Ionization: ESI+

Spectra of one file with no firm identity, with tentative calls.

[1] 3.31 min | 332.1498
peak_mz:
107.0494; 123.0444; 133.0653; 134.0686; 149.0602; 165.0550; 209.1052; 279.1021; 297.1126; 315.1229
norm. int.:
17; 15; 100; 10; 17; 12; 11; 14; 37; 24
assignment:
C7H7O+; C7H7O2+; C9H9O+; -; C9H9O2+; C9H9O3+; C11H15NO3+•; C18H15O3+; C18H17O4+; C18H19O5+
Result: Ion C18H22NO5+, likely [M+NH4]+ of C18H18O5; structure open. (p = 1.00).
Possible structures for C18H18O5 [M+NH4]+ (probability): 5-Hydroxyenterolactone, O=C1OCC(Cc2cccc(O)c2)C1Cc1cc(O)cc(O)c1, p=16% | 4-Hydroxyenterolactone, O=C1OCC(Cc2cccc(O)c2)C1Cc1ccc(O)c(O)c1, p=9% | 2-Hydroxyenterolactone, O=C1OCC(Cc2cccc(O)c2)C1Cc1cccc(O)c1O, p=4% | none of these, p=71%

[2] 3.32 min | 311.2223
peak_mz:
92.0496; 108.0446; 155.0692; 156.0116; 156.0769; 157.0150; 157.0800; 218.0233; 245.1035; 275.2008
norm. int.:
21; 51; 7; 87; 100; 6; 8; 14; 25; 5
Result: Low-mass fragments fit 108.0446 C6H6NO+, 92.0496 C6H6N+. No confident formula. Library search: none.

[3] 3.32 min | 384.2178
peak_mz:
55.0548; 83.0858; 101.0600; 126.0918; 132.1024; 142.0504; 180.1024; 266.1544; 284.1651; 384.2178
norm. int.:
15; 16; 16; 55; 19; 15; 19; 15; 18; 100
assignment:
C4H7+; C6H11+; C5H9O2+; C7H12NO+; C6H14NO2+; C6H8NO3+; C10H14NO2+; C18H20NO+; C18H22NO2+; C23H30NO4+ (precursor)
Result: Tentative composition C23H30NO4+. (p = 0.51)

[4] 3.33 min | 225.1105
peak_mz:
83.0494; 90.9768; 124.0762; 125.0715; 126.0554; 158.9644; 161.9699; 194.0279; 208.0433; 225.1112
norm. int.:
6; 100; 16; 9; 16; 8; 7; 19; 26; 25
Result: Low-mass fragments fit 83.0494 C5H7O+. No confident formula. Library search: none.

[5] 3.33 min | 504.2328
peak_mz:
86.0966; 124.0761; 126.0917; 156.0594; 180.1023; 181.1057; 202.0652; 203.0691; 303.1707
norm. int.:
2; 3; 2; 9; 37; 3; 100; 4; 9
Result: Ranked ion formulas (unconfirmed): C29H34N3O3S+, score 0.26. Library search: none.

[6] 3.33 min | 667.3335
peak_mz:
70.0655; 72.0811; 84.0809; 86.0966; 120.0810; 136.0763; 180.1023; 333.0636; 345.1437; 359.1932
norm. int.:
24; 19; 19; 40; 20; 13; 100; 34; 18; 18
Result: Low-mass fragments fit 136.0763 C8H10NO+, 120.0810 C8H10N+, 86.0966 C5H12N+, 84.0809 C5H10N+, 72.0811 C4H10N+, 70.0655 C4H8N+. No confident formula. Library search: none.

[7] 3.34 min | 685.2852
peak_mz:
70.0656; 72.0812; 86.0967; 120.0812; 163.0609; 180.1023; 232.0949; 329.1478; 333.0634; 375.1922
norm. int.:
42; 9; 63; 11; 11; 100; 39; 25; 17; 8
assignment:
C4H8N+; C4H10N+; C5H12N+; C8H10N+; C6H11O5+; C10H14NO2+; C11H15NNaO3+; C16H22N2NaO4+; -; C20H27N2O5+
Result: Tentative composition C35H42N4NaO9+. Another ion of the same compound would help confirm this. (p = 0.73)

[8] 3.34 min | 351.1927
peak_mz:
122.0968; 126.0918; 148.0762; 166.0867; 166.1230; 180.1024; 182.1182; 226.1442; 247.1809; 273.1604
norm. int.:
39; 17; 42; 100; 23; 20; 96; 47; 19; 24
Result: Low-mass fragments fit 166.1230 C10H16NO+, 166.0867 C9H12NO2+, 126.0918 C7H12NO+, 122.0968 C8H12N+. Ranked ion formulas (unconfirmed): C18H27N2O5+, score 0.31. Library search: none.

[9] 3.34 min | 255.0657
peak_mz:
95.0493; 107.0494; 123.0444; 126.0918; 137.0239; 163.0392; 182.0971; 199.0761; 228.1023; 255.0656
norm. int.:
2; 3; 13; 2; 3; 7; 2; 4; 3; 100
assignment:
-; C7H7O+; C7H7O2+; -; C7H5O3+; C9H7O3+; -; C13H11O2+; -; C15H11O4+ (precursor)
Result: Tentatively Hispidol, O=C1C(=Cc2ccc(O)cc2)Oc2cc(O)ccc21 or a related isomer (C15H10O4, [M+H]+). (p = 0.60).
Possible structures for C15H10O4 [M+H]+ (probability): Hispidol, O=C1C(=Cc2ccc(O)cc2)Oc2cc(O)ccc21, p=15% | Daidzein, O=c1c(-c2ccc(O)cc2)coc2cc(O)ccc12, p=3% | none of these, p=82%

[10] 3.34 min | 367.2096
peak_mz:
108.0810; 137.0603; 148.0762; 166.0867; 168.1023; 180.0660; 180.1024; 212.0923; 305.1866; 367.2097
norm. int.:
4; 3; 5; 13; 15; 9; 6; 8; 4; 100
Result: Tentative composition C18H32NaO6+. The call may need more than this one scan.

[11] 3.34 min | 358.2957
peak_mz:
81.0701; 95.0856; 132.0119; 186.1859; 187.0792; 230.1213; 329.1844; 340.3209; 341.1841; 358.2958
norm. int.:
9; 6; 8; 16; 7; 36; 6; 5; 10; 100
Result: Low-mass fragments fit 95.0856 C7H11+, 81.0701 C6H9+. No confident formula. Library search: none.

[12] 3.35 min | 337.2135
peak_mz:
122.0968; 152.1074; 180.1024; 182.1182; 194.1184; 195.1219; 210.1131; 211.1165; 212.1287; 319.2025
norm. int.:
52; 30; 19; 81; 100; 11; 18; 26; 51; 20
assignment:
C8H12N+; C9H14NO+; C10H14NO2+; C10H16NO2+; C11H16NO2+; -; C11H16NO3+; -; C11H18NO3+; C18H27N2O3+
Result: Ion C18H29N2O4+, likely [M+H]+ of C18H28N2O4; structure open. Another ion of the same compound would help confirm this. (p = 0.74)

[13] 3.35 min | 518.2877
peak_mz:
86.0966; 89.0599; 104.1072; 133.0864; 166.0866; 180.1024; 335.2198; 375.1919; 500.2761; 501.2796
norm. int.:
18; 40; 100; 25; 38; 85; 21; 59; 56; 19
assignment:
C5H12N+; C4H9O2+; C5H14NO+; C6H13O3+; C9H12NO2+; C10H14NO2+; C18H32NaO4+; C16H33NaO6P+; C23H44NNaO7P+; -
Result: Probably PC 15:0, C23H46NO8P, as [M+Na]+. Another ion of the same compound would help confirm this. (p = 0.72)

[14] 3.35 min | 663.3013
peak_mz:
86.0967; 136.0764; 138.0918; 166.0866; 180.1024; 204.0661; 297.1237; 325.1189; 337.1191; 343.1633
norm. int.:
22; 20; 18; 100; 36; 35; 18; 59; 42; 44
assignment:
C5H12N+; C8H10NO+; C8H12NO+; C9H12NO2+; C10H14NO2+; C11H10NO3+; C17H17N2O3+; C18H17N2O4+; C19H17N2O4+; C16H25NO7+•
Result: Ion C35H43N4O9+, likely [M+H]+ of C35H42N4O9; structure open. (p = 0.73).
Possible structures for C35H42N4O9 [M+H]+ (probability): COC(=O)C1C(=O)c2c([nH]c(Cc3[nH]c(C=O)c(C)c3CCO)c2C)C1c1[nH]c(CC2NC(=O)C(CCO)=C2C)c(C)c1CCC(=O)O (in silico), p=13% | CC(=O)CCc1c(C2c3[nH]c(Cc4[nH]c(C=O)c(C)c4CCO)c(C)c3C(=O)C2C(=O)O)[nH]c(CC2NC(=O)C(C(O)CO)=C2C)c1C, p=3% | none of these, p=84%

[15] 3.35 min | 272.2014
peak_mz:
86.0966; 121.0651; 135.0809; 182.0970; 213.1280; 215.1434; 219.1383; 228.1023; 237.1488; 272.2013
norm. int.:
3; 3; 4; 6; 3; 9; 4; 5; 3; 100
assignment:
C5H12N+; C8H9O+; C9H11O+; -; C15H17O+; C15H19O+; -; -; -; C18H26NO+ (precursor)
Result: Likely Dextromethorphan, COc1ccc2c(c1)C13CCCCC1C(C2)N(C)CC3 or a close isomer (C18H25NO, [M+H]+). (p = 0.73).
Possible structures for C18H25NO [M+H]+ (probability): Dextromethorphan, COc1ccc2c(c1)C13CCCCC1C(C2)N(C)CC3, p=34% | COc1ccc2c(c1)CC1N(C)CCC13CCCCC23, p=4% | CC1CCCC23CCN(C)C(Cc4ccc(O)cc42)C13, p=3% | none of these, p=59%

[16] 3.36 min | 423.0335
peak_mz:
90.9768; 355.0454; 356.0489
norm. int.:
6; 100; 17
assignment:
-; C18H11O8+; -
Result: Tentative composition C19H12NaO10+. (p = 0.79)

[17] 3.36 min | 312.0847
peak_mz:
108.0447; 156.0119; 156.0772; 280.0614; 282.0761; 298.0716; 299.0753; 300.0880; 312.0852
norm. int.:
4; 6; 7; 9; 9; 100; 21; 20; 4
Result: Ion formula C12H15N4O4S+; adduct and structure open. The selected precursor is its M+1 isotope peak.

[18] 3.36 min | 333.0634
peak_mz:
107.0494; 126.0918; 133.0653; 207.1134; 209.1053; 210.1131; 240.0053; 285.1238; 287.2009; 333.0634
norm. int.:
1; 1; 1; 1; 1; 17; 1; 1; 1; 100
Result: Ion formula C12H14N4NaO4S+; adduct and structure open. Another ion of the same compound would help confirm this.

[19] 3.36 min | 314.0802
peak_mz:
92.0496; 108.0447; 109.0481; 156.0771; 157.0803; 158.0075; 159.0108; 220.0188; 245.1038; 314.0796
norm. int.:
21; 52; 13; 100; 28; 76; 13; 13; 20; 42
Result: Low-mass fragments fit 156.0771 C6H10N3O2+, 108.0447 C6H6NO+, 92.0496 C6H6N+. No confident formula. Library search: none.

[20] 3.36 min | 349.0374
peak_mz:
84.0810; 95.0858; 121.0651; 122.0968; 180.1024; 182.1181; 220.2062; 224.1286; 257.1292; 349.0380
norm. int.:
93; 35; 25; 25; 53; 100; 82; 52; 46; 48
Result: Ion formula C12H14KN4O4S+; adduct and structure open. Another ion of the same compound would help confirm this.

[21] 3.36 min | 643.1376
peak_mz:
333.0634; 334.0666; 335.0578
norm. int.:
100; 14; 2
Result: Tentative composition C24H28N8NaO8S2+. (p = 0.79)

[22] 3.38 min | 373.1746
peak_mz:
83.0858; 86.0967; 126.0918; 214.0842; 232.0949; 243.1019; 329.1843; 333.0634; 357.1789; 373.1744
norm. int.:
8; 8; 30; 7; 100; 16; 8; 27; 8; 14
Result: Low-mass fragments fit 126.0918 C7H12NO+, 86.0967 C5H12N+, 83.0858 C6H11+. No confident formula. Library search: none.

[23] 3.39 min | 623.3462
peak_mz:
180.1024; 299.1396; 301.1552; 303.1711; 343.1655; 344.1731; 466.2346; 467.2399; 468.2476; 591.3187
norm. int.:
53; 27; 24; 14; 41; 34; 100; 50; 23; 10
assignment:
C10H14NO2+; C17H19N2O3+; C17H21N2O3+; C17H23N2O3+; C19H23N2O4+; C19H24N2O4+•; C26H32N3O5+; -; -; C33H43N4O6+
Result: Tentative composition C34H47N4O7+. (p = 0.66)

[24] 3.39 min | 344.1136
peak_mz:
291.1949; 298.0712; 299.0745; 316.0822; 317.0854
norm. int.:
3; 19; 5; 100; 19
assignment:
-; C16H12NO5+; -; C16H14NO6+; -
Result: Ion C18H18NO6+, likely [M+H]+ of C18H17NO6; structure open. (p = 0.77)

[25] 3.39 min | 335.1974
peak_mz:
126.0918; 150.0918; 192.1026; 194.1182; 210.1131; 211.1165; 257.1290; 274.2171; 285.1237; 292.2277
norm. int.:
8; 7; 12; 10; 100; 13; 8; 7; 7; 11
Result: Low-mass fragments fit 150.0918 C9H12NO+, 126.0918 C7H12NO+. Ranked ion formulas (unconfirmed): C18H27N2O4+, score 0.25. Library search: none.

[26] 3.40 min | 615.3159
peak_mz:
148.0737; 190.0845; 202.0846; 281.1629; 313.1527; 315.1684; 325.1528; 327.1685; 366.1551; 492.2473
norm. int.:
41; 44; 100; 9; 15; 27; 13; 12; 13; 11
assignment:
C7H11NNaO+; C9H13NNaO2+; C10H13NNaO2+; C16H22N2NaO+; C16H22N2NaO3+; C16H24N2NaO3+; C17H22N2NaO3+; C17H24N2NaO3+; -; C26H35N3NaO5+
Result: Tentatively Urobilinogen, CCC1=C(C)C(Cc2[nH]c(Cc3[nH]c(CC4NC(=O)C(C)=C4CC)c(C)c3CCC(=O)O)c(CCC(=O)O)c2C)NC1=O (C33H44N4O6, [M+Na]+). Class: Tetrapyrroles and derivatives. (p = 0.63).
Possible structures for C33H44N4O6 [M+Na]+ (probability): Urobilinogen, CCC1=C(C)C(Cc2[nH]c(Cc3[nH]c(CC4NC(=O)C(C)=C4CC)c(C)c3CCC(=O)O)c(CCC(=O)O)c2C)NC1=O, p=63% | CCC1=C(C)C(Cc2[nH]c(Cc3[nH]c(CC4NC(=O)C(CC)=C4C)c(C)c3CCC(=O)O)c(CCC(=O)O)c2C)NC1=O, p=4% | none of these, p=33%

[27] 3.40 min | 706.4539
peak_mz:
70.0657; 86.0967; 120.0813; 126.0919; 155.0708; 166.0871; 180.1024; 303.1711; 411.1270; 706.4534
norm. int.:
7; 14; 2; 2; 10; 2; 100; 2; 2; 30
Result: Ranked ion formulas (unconfirmed): C39H64NO10+, score 0.85. Assuming C39H64NO10+: assigned ions: 180.1024 C10H14NO2+, 155.0708 C8H11O3+, 86.0967 C5H12N+, 70.0657 C4H8N+. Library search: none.

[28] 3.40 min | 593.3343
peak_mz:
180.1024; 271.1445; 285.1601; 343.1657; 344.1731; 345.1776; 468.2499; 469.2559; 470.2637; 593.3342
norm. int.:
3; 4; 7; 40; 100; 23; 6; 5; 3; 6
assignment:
-; -; C17H21N2O2+; C19H23N2O4+; C19H24N2O4+•; -; C26H34N3O5+; -; -; C33H45N4O6+ (precursor)
Result: Ion C33H45N4O6+, likely [M+H]+ of C33H44N4O6; structure open. (p = 0.74).
Possible structures for C33H44N4O6 [M+H]+ (probability): CCC1=C(C)C(Cc2[nH]c(C=C3N=C(CC4NC(=O)C(C)C4CC)C(C)=C3CCC(=O)O)c(CCC(=O)O)c2C)NC1=O (in silico), p=16% | none of these, p=84%

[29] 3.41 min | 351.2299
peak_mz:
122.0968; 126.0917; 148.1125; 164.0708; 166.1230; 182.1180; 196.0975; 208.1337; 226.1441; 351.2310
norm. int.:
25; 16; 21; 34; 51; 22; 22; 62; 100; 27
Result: Low-mass fragments fit 166.1230 C10H16NO+, 148.1125 C10H14N+, 126.0917 C7H12NO+, 122.0968 C8H12N+. No confident formula. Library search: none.

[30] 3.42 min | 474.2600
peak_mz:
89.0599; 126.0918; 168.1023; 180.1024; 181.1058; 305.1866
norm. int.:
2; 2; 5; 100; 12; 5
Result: Ranked ion formulas (unconfirmed): C25H36N3O6+, score 0.19. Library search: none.

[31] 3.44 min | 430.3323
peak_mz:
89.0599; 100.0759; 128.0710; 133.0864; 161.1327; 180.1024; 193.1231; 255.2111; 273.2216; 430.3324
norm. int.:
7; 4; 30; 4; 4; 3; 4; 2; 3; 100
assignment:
-; C5H10NO+; C6H10NO2+; -; C12H17+; C10H14NO2+; C12H17O2+; C19H27+; C19H29O+; C27H44NO3+ (precursor)
Result: Ion C27H44NO3+, likely [M+H]+ of C27H43NO3; structure open. (p = 0.80)

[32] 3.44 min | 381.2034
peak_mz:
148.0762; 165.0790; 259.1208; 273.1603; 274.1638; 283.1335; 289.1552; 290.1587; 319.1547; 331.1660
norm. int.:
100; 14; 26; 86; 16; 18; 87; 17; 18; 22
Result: No confident formula. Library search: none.

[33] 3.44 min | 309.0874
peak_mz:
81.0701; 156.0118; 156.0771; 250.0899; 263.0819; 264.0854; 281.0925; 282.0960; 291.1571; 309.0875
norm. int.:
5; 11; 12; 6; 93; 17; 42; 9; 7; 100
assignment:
-; -; -; -; C16H11N2O2+; -; C16H13N2O3+; -; -; C17H13N2O4+ (precursor)
Result: [M+H]+ of C17H12N2O4, probably Flazin, O=C(O)c1cc2c([nH]c3ccccc32)c(-c2ccc(CO)o2)n1. Class: Harmala alkaloids. (p = 0.78).
Possible structures for C17H12N2O4 [M+H]+ (probability): Flazin, O=C(O)c1cc2c([nH]c3ccccc32)c(-c2ccc(CO)o2)n1, p=78% | none of these, p=22%

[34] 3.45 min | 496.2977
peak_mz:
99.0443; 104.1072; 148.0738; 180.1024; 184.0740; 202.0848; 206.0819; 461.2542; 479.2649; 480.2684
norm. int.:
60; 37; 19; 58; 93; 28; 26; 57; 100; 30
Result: Low-mass fragments fit 104.1072 C5H14NO+, 99.0443 C5H7O2+. No confident formula. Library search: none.
